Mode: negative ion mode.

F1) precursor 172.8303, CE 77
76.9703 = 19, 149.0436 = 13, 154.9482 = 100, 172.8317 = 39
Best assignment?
Reads as inorganic or metal-containing ion. This scan alone may not settle the call. The spectrum may be mixed. tR 4.7 min.

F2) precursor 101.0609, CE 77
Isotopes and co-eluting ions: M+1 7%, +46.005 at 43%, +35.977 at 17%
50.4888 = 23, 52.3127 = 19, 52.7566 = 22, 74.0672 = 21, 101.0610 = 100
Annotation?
Ion formula probably C5H9O2-. This scan alone may not settle the call. tR 4.7 min.

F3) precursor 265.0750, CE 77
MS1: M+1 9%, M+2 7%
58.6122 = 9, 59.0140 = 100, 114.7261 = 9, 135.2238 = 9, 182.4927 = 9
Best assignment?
C10H17O6S-; most likely C10H18O6S as [M-H]-. No structure assigned. This scan alone may not settle the call. tR 4.7 min.
Peak formulas, by exact mass: m/z 59.0140 C2H3O2-

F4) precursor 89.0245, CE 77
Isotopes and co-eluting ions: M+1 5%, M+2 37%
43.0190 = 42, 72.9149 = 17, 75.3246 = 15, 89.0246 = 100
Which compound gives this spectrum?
Ion formula C3H5O3-; adduct and structure open. This scan alone may not settle the call. tR 4.8 min.
Peak formulas, by exact mass: m/z 89.0246 C3H5O3- (precursor); m/z 43.0190 C2H3O- (loss of CH2O2)

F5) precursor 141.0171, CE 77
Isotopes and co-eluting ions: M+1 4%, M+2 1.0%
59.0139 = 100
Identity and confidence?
Ion formula probably C4H6NaO4-. Another ion of the same compound would help confirm this. tR 4.8 min.
Peak formulas, by exact mass: m/z 59.0139 C2H3O2- (loss of C2H3NaO2)

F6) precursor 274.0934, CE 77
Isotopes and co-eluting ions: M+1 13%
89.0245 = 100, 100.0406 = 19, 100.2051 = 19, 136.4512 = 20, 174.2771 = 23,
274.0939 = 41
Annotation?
C11H16NO7-; most likely C11H17NO7 as [M-H]-. No structure assigned. tR 4.8 min.
Chance of each structure for C11H17NO7 [M-H]-: CC(O)=NC1C2OCC(O2)C(O)C1OC(C)C(=O)O (0.22); CC(=O)NC1C2COC(O2)C(O)C1OC(C)C(=O)O (0.03); other (0.75)
Peak formulas, by exact mass: m/z 274.0939 C11H16NO7- (precursor); m/z 100.0406 C4H6NO2-; m/z 89.0245 C3H5O3-

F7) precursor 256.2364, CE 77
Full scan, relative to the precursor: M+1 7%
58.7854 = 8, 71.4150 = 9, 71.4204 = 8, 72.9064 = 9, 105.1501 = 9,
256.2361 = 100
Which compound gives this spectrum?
Ion formula C16H31O2-; adduct and structure open. The selected precursor is its M+1 isotope peak. tR 4.8 min.

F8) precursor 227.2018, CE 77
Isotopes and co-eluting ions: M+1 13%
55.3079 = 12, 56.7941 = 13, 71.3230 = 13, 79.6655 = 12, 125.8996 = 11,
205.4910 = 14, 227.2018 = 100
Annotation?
Ion formula probably C14H27O2-. This scan alone may not settle the call. tR 4.8 min.

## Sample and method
Species: Escherichia coli
Instrument: Thermo Orbitrap Exploris 240
Preparation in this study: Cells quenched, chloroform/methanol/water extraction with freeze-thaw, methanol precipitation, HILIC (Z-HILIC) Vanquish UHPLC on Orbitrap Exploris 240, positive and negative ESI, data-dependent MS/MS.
Strain: clinical isolate
Material: bacterial cell pellet
Dose: 4x MIC
Time: 4 h
Study: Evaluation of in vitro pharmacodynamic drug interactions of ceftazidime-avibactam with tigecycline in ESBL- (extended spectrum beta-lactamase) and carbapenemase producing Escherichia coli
